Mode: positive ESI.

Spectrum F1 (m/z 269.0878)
60.0448 14 "C2H6NO+"
110.0713 10 "C5H8N3+ loss of C5H5NO5"
120.0807 4 "C8H10N+ loss of C2H3N3O5"
121.0841 4
136.0618 9
136.0757 16 "C8H10NO+ loss of C2H3N3O4"
137.0458 100 "C5H5N4O+ loss of C5H8O4"
138.0502 2
152.0567 27
153.0610 3
156.0768 2
165.0547 12
182.0812 21 "C9H12NO3+ loss of CHN3O2"
223.1078 6
-> Likely Inosine, O=c1nc[nH]c2c1ncn2C1OC(CO)C(O)C1O (C10H12N4O5, [M+H]+). Confidence 0.74. RT = 0.4 min.
Ranked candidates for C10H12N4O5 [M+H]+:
- Inosine, O=c1nc[nH]c2c1ncn2C1OC(CO)C(O)C1O 0.74
- Allopurinol riboside, OCC1OC(n2ncc3c(O)ncnc32)C(O)C1O 0.04
- none of these 0.22

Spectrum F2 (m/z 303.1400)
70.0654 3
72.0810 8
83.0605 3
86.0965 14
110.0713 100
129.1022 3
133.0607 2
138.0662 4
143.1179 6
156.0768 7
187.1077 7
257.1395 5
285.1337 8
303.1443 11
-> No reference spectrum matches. Formula: undetermined. Low-mass fragments fit 156.0768 C6H10N3O2+, 110.0713 C5H8N3+, 86.0965 C5H12N+, 72.0810 C4H10N+. RT = 0.4 min

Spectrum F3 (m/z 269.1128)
60.0448 59 "C2H6NO+"
110.0713 18
120.0808 15 "C8H10N+ loss of C4H7NO5"
121.0842 13
123.0439 5 "C7H7O2+ loss of C5H10N2O3"
136.0757 50 "C8H10NO+ loss of C4H7NO4"
137.0458 100
152.0567 45
153.0611 5
156.0769 7
165.0547 46 "C9H9O3+ loss of C3H8N2O2"
182.0812 78 "C9H12NO3+ loss of C3H5NO2"
223.1078 23 "C11H15N2O3+ loss of CH2O2"
269.1129 11 "C12H17N2O5+ (precursor)"
-> Tentatively Ser-Tyr, NC(CO)C(=O)NC(Cc1ccc(O)cc1)C(=O)O or a related isomer (C12H16N2O5, [M+H]+). Class: Carboxylic acids and derivatives. Confidence 0.68. RT = 0.4 min.
Ranked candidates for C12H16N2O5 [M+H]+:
- Ser-Tyr, NC(CO)C(=O)NC(Cc1ccc(O)cc1)C(=O)O 0.68
- none of these 0.32

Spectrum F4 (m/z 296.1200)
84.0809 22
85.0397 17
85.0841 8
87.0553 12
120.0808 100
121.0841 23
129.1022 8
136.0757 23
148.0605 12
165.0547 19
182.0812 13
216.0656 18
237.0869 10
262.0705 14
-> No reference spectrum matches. Candidate ion formulas, none certain: C8H18N5O7+ (68% of fragment height). Low-mass fragments fit 148.0605 C5H10NO4+, 136.0757 C8H10NO+, 129.1022 C6H13N2O+, 87.0553 C3H7N2O+, 85.0397 C3H5N2O+, 84.0809 C5H10N+. RT = 0.4 min

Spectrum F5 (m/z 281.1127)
70.0654 3
72.0810 24 "C4H10N+"
84.0809 2
86.0965 4
120.0808 100 "C8H10N+ loss of C5H7NO5"
121.0841 6
129.1022 2
133.0607 5 "C4H9N2O3+ loss of C9H8O2"
136.0757 11 "C8H10NO+ loss of C5H7NO4"
182.0812 4
281.1128 2 "C13H17N2O5+ (precursor)"
-> Likely H-phe-asp-oh, NC(Cc1ccccc1)C(=O)NC(CC(=O)O)C(=O)O or a close isomer (C13H16N2O5, [M+H]+). Class: Carboxylic acids and derivatives. Confidence 0.76. RT = 0.4 min.
Ranked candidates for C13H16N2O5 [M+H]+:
- H-phe-asp-oh, NC(Cc1ccccc1)C(=O)NC(CC(=O)O)C(=O)O 0.76
- none of these 0.24

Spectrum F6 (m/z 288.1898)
55.0547 3
60.0560 4
69.0701 3
70.0654 11 "C4H8N+"
72.0810 100 "C4H10N+"
84.0809 4
86.0965 86 "C5H12N+"
171.1491 40 "C9H19N2O+ loss of C4H7NO3"
175.1074 8 "C7H15N2O3+ loss of C6H11NO"
175.1194 8
185.1648 45 "C10H21N2O+ loss of C3H5NO3"
189.1232 10 "C8H17N2O3+ loss of C5H9NO"
199.1440 14 "C10H19N2O2+ loss of C3H7NO2"
213.1597 13 "C11H21N2O2+ loss of C2H5NO2"
-> Tentatively Ile-Val-Gly, CCC(C)C(N)C(=O)NC(C(=O)NCC(=O)O)C(C)C or a related isomer (C13H25N3O4, [M+H]+). Confidence 0.51. RT = 0.5 min.
Ranked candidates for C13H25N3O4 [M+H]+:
- Ile-Val-Gly, CCC(C)C(N)C(=O)NC(C(=O)NCC(=O)O)C(C)C 0.43
- Val-Ile-Gly, CCC(C)C(NC(=O)C(N)C(C)C)C(=O)NCC(=O)O 0.04
- none of these 0.53

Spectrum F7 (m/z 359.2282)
70.0654 34 "C4H8N+"
72.0810 37 "C4H10N+"
84.0444 8 "C4H6NO+"
84.0808 19 "C5H10N+"
86.0964 100 "C5H12N+"
110.0712 17 "C5H8N3+"
129.1021 25 "C6H13N2O+"
130.0498 40 "C5H8NO3+"
147.0764 74 "C5H11N2O3+"
183.1491 14 "C10H19N2O+ loss of C6H12N2O4"
185.1647 46 "C10H21N2O+ loss of C6H10N2O4"
199.1804 8 "C11H23N2O+ loss of C5H8N2O4"
213.1596 13 "C11H21N2O2+ loss of C5H10N2O3"
246.1577 16
-> Tentatively Leu-Val-Gln, CC(C)CC(N)C(=O)NC(C(=O)NC(CCC(N)=O)C(=O)O)C(C)C or a related isomer (C16H30N4O5, [M+H]+). Confidence 0.51. RT = 0.5 min

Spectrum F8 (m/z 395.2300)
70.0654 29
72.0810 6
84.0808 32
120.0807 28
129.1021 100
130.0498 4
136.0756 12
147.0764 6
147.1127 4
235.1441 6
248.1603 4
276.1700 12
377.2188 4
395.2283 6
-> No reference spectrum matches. Candidate ion formulas, none certain: C19H31N4O5+ (97% of fragment height). Low-mass fragments fit 147.0764 C5H11N2O3+, 136.0756 C8H10NO+, 129.1021 C6H13N2O+, 120.0807 C8H10N+, 84.0808 C5H10N+, 72.0810 C4H10N+, 70.0654 C4H8N+. RT = 0.5 min

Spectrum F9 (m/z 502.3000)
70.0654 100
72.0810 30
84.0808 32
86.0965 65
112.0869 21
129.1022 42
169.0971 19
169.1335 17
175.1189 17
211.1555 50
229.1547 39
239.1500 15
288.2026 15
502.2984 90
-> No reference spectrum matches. Candidate ion formulas, none certain: C26H40N5O5+ (100% of fragment height). Low-mass fragments fit 169.1335 C9H17N2O+, 169.0971 C8H13N2O2+, 129.1022 C6H13N2O+, 112.0869 C5H10N3+, 86.0965 C5H12N+, 84.0808 C5H10N+, 72.0810 C4H10N+, 70.0654 C4H8N+. RT = 0.5 min

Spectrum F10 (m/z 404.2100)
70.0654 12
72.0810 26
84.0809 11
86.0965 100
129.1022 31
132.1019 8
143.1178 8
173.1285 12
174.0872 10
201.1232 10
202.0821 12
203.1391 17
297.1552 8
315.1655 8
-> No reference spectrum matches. Formula: undetermined. Low-mass fragments fit 174.0872 C6H12N3O3+, 173.1285 C8H17N2O2+, 143.1178 C7H15N2O+, 132.1019 C6H14NO2+, 129.1022 C6H13N2O+, 86.0965 C5H12N+, 84.0809 C5H10N+, 72.0810 C4H10N+, 70.0654 C4H8N+. RT = 0.5 min

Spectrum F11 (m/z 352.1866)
70.0654 16 "C4H8N+"
72.0810 35 "C4H10N+"
84.0444 8 "C4H6NO+"
84.0808 11 "C5H10N+"
86.0965 29 "C5H12N+"
102.0549 6 "C4H8NO2+"
120.0807 39 "C8H10N+"
129.1022 10 "C6H13N2O+"
130.0499 7 "C5H8NO3+"
136.0757 100 "C8H10NO+"
170.0599 8 "C11H8NO+ loss of C6H18N2O4"
191.1177 7 "C11H15N2O+ loss of C6H11NO4"
235.1440 49 "C13H19N2O2+ loss of C4H7NO3"
263.1386 10 "C14H19N2O3+ loss of C3H7NO2"
-> Tentatively Tyr-Val-Ala, CC(NC(=O)C(NC(=O)C(N)Cc1ccc(O)cc1)C(C)C)C(=O)O or a related isomer (C17H25N3O5, [M+H]+). Confidence 0.52. RT = 0.6 min.
Ranked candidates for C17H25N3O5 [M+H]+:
- Tyr-Val-Ala, CC(NC(=O)C(NC(=O)C(N)Cc1ccc(O)cc1)C(C)C)C(=O)O 0.13
- Tyr-Ala-Val, CC(NC(=O)C(N)Cc1ccc(O)cc1)C(=O)NC(C(=O)O)C(C)C 0.12
- Val-Tyr-Ala, CC(NC(=O)C(Cc1ccc(O)cc1)NC(=O)C(N)C(C)C)C(=O)O 0.03
- none of these 0.72

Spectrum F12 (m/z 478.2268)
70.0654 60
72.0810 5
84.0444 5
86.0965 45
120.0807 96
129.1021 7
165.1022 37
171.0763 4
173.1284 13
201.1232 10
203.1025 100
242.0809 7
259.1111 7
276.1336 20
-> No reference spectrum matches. Formula: undetermined. Low-mass fragments fit 173.1284 C8H17N2O2+, 165.1022 C9H13N2O+, 129.1021 C6H13N2O+, 120.0807 C8H10N+, 86.0965 C5H12N+, 72.0810 C4H10N+, 70.0654 C4H8N+. RT = 0.6 min

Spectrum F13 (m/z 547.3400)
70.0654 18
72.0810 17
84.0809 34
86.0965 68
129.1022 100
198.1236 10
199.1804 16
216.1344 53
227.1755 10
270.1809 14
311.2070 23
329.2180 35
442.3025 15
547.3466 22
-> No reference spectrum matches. Formula: undetermined. Low-mass fragments fit 129.1022 C6H13N2O+, 86.0965 C5H12N+, 84.0809 C5H10N+, 72.0810 C4H10N+, 70.0654 C4H8N+. RT = 0.6 min

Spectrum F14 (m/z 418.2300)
70.0654 34 "C4H8N+"
72.0810 36 "C4H10N+"
74.0602 8 "C3H8NO+"
84.0444 8 "C4H6NO+"
84.0808 9 "C5H10N+"
86.0964 100 "C5H12N+"
110.0712 7 "C5H8N3+"
129.1021 14 "C6H13N2O+"
143.1178 13 "C7H15N2O+"
148.0603 13 "C5H10NO4+"
171.1127 11 "C8H15N2O2+"
173.1284 7 "C8H17N2O2+"
186.0872 17 "C7H12N3O3+"
216.0977 10 "C8H14N3O4+"
-> Likely formula C17H31N5O7 ([M+H]+, ion C17H32N5O7+). A better scan would help confirm this. Confidence 0.74. RT = 0.6 min.
Ranked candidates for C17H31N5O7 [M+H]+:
- CC(C)CC(NC(=O)C(CCC(N)=O)NC(=O)C(N)CO)C(=O)NC(C)C(=O)O (in silico) 0.10
- none of these 0.90

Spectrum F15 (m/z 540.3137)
86.0964 5 "C5H12N+"
110.0712 3
124.0869 100 "C6H10N3+"
136.0755 4
136.0868 3
152.0818 6 "C7H10N3O+"
181.1083 9 "C8H13N4O+"
209.1032 51 "C9H13N4O2+"
276.1811 3
294.1911 4
304.1759 17
322.1869 20
421.2556 9 "C20H33N6O4+ loss of C4H9NO3"
540.3139 21 "C24H42N7O7+ (precursor)"
-> Likely formula C24H41N7O7 ([M+H]+, ion C24H42N7O7+). Class: Polypeptides. Confidence 0.90. RT = 0.6 min

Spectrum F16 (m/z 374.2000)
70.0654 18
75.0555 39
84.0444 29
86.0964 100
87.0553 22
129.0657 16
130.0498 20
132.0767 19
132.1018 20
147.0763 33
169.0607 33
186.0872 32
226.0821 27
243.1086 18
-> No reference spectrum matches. Formula: undetermined. Low-mass fragments fit 169.0607 C7H9N2O3+, 147.0763 C5H11N2O3+, 132.1018 C6H14NO2+, 130.0498 C5H8NO3+, 129.0657 C5H9N2O2+, 87.0553 C3H7N2O+, 86.0964 C5H12N+, 84.0444 C4H6NO+, 75.0555 C2H7N2O+, 70.0654 C4H8N+. RT = 0.6 min

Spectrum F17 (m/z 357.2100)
70.0653 100 "C4H8N+"
72.0810 12 "C4H10N+"
84.0808 14 "C5H10N+"
86.0964 72 "C5H12N+"
116.0705 11 "C5H10NO2+"
127.0865 11 "C6H11N2O+"
129.1021 19 "C6H13N2O+"
143.1178 13 "C7H15N2O+"
155.0814 68 "C7H11N2O2+"
171.1127 10 "C8H15N2O2+ loss of C8H14N2O3"
203.1388 9 "C9H19N2O3+ loss of C7H10N2O2"
245.1127 12 "C10H17N2O5+ loss of C6H12N2"
268.1649 16 "C13H22N3O3+ loss of C3H7NO2"
357.2130 15 "C16H29N4O5+ (precursor)"
-> Ion formula probably C16H29N4O5+. Confidence 0.76. RT = 0.6 min

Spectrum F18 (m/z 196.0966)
69.0701 5 "C5H9+ loss of C5H5NO3"
70.0653 21 "C4H8N+ loss of C6H6O3"
84.0444 7 "C4H6NO+ loss of C6H8O2"
84.0808 48 "C5H10N+ loss of C5H4O3"
86.0964 27
89.0596 19 "C4H9O2+ loss of C6H5NO"
91.0541 6 "C7H7+ benzyl/tropylium"
119.0490 17 "C8H7O+ loss of C2H7NO2"
120.0807 29 "C8H10N+ phenylalanine immonium"
129.1021 23
136.0756 100 "C8H10NO+ tyrosine immonium"
137.0596 46 "C8H9O2+ loss of C2H5NO"
147.0439 12 "C9H7O2+ loss of CH7NO"
179.0701 25 "C10H11O3+ loss of NH3"
-> Likely Tyrosine methyl ester, COC(=O)C(N)Cc1ccc(O)cc1 (C10H13NO3, [M+H]+). Confidence 0.71. RT = 0.6 min.
Ranked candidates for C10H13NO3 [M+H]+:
- Tyrosine methyl ester, COC(=O)C(N)Cc1ccc(O)cc1 0.71
- N-Acetyldopamine, CC(=O)NCCc1ccc(O)c(O)c1 0.04
- none of these 0.25

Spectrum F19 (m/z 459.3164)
70.0654 100 "C4H8N+"
72.0810 33 "C4H10N+"
84.0808 8 "C5H10N+"
86.0964 39 "C5H12N+"
116.0705 29 "C5H10NO2+"
129.1021 11 "C6H13N2O+"
148.0603 7 "C5H10NO4+"
186.1235 29 "C8H16N3O2+"
214.1184 16 "C9H16N3O3+"
229.1545 98 "C11H21N2O3+"
230.1580 7
245.1128 13 "C10H17N2O5+"
247.1285 11 "C10H19N2O5+"
313.1860 5 "C14H25N4O4+ loss of C8H18O2"
-> Ion formula probably C22H43N4O6+. The call may need more than this one scan. Confidence 0.69. RT = 0.6 min

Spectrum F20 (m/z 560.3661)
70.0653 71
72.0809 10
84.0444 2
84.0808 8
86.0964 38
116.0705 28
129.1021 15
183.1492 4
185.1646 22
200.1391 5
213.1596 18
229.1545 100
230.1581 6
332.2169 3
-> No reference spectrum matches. Formula: undetermined. Low-mass fragments fit 129.1021 C6H13N2O+, 116.0705 C5H10NO2+, 86.0964 C5H12N+, 84.0808 C5H10N+, 72.0809 C4H10N+, 70.0653 C4H8N+. RT = 0.6 min

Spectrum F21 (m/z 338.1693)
70.0654 21 "C4H8N+"
72.0810 56 "C4H10N+"
84.0445 7 "C4H6NO+"
84.0809 20 "C5H10N+"
86.0965 62 "C5H12N+"
120.0807 90 "C8H10N+"
129.1022 100 "C6H13N2O+"
136.0757 29 "C8H10NO+"
157.0972 19 "C7H13N2O2+ loss of C9H11NO3"
165.0546 22 "C9H9O3+ loss of C7H15N3O2"
177.1022 24 "C10H13N2O+ loss of C6H11NO4"
182.0812 36 "C9H12NO3+ loss of C7H12N2O2"
191.1178 26 "C11H15N2O+ loss of C5H9NO4"
235.1076 8 "C12H15N2O3+ loss of C4H9NO2"
-> Tentatively Thr-Ala-Phe, CC(NC(=O)C(N)C(C)O)C(=O)NC(Cc1ccccc1)C(=O)O or a related isomer (C16H23N3O5, [M+H]+). Confidence 0.51. RT = 0.7 min

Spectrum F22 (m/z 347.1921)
60.0448 23 "C2H6NO+"
70.0653 17 "C4H8N+"
72.0810 65 "C4H10N+"
74.0602 42 "C3H8NO+"
86.0965 100 "C5H12N+"
126.0549 18 "C6H8NO2+"
132.1018 39 "C6H14NO2+"
171.0763 33 "C7H11N2O3+ loss of C7H16N2O3"
185.1647 25 "C10H21N2O+ loss of C4H6N2O5"
188.1029 27 "C7H14N3O3+ loss of C7H13NO3"
189.0870 27 "C7H13N2O4+ loss of C7H14N2O2"
216.0979 39 "C8H14N3O4+ loss of C6H13NO2"
217.0820 19 "C8H13N2O5+ loss of C6H14N2O"
329.1813 27 "C14H25N4O5+ loss of H2O"
-> Tentatively Ser-Gln-Ile, CCC(C)C(NC(=O)C(CCC(N)=O)NC(=O)C(N)CO)C(=O)O or a related isomer (C14H26N4O6, [M+H]+). Confidence 0.51. RT = 0.7 min.
Ranked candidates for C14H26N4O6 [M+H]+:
- Ser-Gln-Ile, CCC(C)C(NC(=O)C(CCC(N)=O)NC(=O)C(N)CO)C(=O)O 0.12
- Gln-Ser-Ile, CCC(C)C(NC(=O)C(CO)NC(=O)C(N)CCC(N)=O)C(=O)O 0.05
- Ser-Gln-Leu, CC(C)CC(NC(=O)C(CCC(N)=O)NC(=O)C(N)CO)C(=O)O 0.04
- Gln-Ser-Leu, CC(C)CC(NC(=O)C(CO)NC(=O)C(N)CCC(N)=O)C(=O)O 0.03
- none of these 0.76

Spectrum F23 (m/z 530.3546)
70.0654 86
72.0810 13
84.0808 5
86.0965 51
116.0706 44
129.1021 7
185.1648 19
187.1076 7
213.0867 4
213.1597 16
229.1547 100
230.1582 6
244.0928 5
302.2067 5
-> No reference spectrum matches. Formula: undetermined. Low-mass fragments fit 129.1021 C6H13N2O+, 116.0706 C5H10NO2+, 86.0965 C5H12N+, 72.0810 C4H10N+, 70.0654 C4H8N+. RT = 0.7 min

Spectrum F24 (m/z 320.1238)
70.0654 21 "C4H8N+"
74.0602 19 "C3H8NO+"
86.0964 41 "C5H12N+"
116.0705 50 "C5H10NO2+"
130.0651 27 "C9H8N+ loss of C6H10N2O5"
132.0807 23 "C9H10N+ loss of C6H8N2O5"
132.1017 18
143.0815 33 "C6H11N2O2+ loss of C9H7NO3"
144.0807 43 "C10H10N+ loss of C5H8N2O5"
159.0916 100 "C10H11N2+ loss of C5H7NO5"
161.0920 46 "C6H13N2O3+ loss of C9H5NO2"
170.0599 31 "C11H8NO+ loss of C4H10N2O4"
189.0869 46 "C7H13N2O4+ loss of C8H5NO"
303.0967 57 "C15H15N2O5+ loss of NH3"
-> Tentatively Tryptophyl-Aspartate, NC(Cc1c[nH]c2ccccc12)C(=O)NC(CC(=O)O)C(=O)O or a related isomer (C15H17N3O5, [M+H]+). Confidence 0.65. RT = 0.7 min.
Ranked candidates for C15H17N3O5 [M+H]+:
- Tryptophyl-Aspartate, NC(Cc1c[nH]c2ccccc12)C(=O)NC(CC(=O)O)C(=O)O 0.65
- none of these 0.35

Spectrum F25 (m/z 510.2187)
70.0654 6 "C4H8N+"
72.0810 6 "C4H10N+"
86.0965 5 "C5H12N+"
87.0554 5 "C3H7N2O+"
120.0808 100 "C8H10N+"
133.0607 34 "C4H9N2O3+"
140.0705 10 "C7H10NO2+"
185.0920 6 "C8H13N2O3+"
195.0764 11 "C9H11N2O3+"
203.1022 4 "C8H15N2O4+"
213.0870 14 "C9H13N2O4+"
221.1285 5 "C12H17N2O2+"
263.1022 12 "C13H15N2O4+"
280.1287 19 "C13H18N3O4+"
-> Likely formula C22H31N5O9 ([M+H]+, ion C22H32N5O9+). Confidence 0.80. RT = 0.7 min

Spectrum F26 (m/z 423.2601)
70.0654 7 "C4H8N+"
84.0445 6 "C4H6NO+"
84.0809 26 "C5H10N+"
86.0965 23 "C5H12N+"
120.0808 28 "C8H10N+"
129.1022 100 "C6H13N2O+"
130.0499 7 "C5H8NO3+"
136.0757 20 "C8H10NO+"
147.0764 9 "C5H11N2O3+"
148.0604 6 "C5H10NO4+"
242.1862 10 "C12H24N3O2+ loss of C9H11NO3"
249.1597 9 "C14H21N2O2+ loss of C7H14N2O3"
310.1753 5 "C15H24N3O4+ loss of C6H11NO"
423.2632 6 "C21H35N4O5+ (precursor)"
-> Tentatively Lys-Leu-Tyr, CC(C)CC(NC(=O)C(N)CCCCN)C(=O)NC(Cc1ccc(O)cc1)C(=O)O or a related isomer (C21H34N4O5, [M+H]+). Confidence 0.52. RT = 0.7 min.
Ranked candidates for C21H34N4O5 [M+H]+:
- Lys-Leu-Tyr, CC(C)CC(NC(=O)C(N)CCCCN)C(=O)NC(Cc1ccc(O)cc1)C(=O)O 0.12
- Lys-Ile-Tyr, CCC(C)C(NC(=O)C(N)CCCCN)C(=O)NC(Cc1ccc(O)cc1)C(=O)O 0.12
- Leu-Lys-Tyr, CC(C)CC(N)C(=O)NC(CCCCN)C(=O)NC(Cc1ccc(O)cc1)C(=O)O 0.11
- none of these 0.65

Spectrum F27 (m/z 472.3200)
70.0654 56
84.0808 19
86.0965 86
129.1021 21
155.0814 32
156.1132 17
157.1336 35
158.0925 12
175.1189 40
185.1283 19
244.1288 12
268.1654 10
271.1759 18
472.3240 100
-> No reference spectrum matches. Formula: undetermined. Low-mass fragments fit 158.0925 C6H12N3O2+, 157.1336 C8H17N2O+, 156.1132 C7H14N3O+, 155.0814 C7H11N2O2+, 129.1021 C6H13N2O+, 86.0965 C5H12N+, 84.0808 C5H10N+, 70.0654 C4H8N+. RT = 0.8 min

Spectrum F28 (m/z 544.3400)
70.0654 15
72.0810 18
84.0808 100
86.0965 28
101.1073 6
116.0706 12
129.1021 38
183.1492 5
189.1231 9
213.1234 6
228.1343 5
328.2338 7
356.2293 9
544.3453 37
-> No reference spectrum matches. Formula: undetermined. Low-mass fragments fit 129.1021 C6H13N2O+, 116.0706 C5H10NO2+, 101.1073 C5H13N2+, 86.0965 C5H12N+, 84.0808 C5H10N+, 72.0810 C4H10N+, 70.0654 C4H8N+. RT = 0.8 min

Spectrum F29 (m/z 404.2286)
70.0654 21 "C4H8N+"
72.0810 24 "C4H10N+"
84.0444 6 "C4H6NO+"
84.0808 22 "C5H10N+"
86.0965 34 "C5H12N+"
102.0549 5 "C4H8NO2+"
116.0705 12 "C5H10NO2+"
129.1021 100 "C6H13N2O+"
188.0706 6 "C11H10NO2+"
200.1392 19 "C9H18N3O2+"
217.1183 11 "C9H17N2O4+ loss of C11H13N3"
229.1544 13 "C11H21N2O3+ loss of C9H9N3O"
257.1493 6 "C12H21N2O4+ loss of C8H9N3"
404.2299 6 "C20H30N5O4+ (precursor)"
-> Likely formula C20H29N5O4 ([M+H]+, ion C20H30N5O4+). Confidence 0.78. RT = 0.8 min

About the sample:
Source given for the study: environmental samples
MS platform: Q Exactive
Preparation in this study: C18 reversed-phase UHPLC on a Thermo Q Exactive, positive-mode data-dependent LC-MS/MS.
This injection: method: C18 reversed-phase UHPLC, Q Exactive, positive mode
Title: EMP 500 Metabolomics
Tags: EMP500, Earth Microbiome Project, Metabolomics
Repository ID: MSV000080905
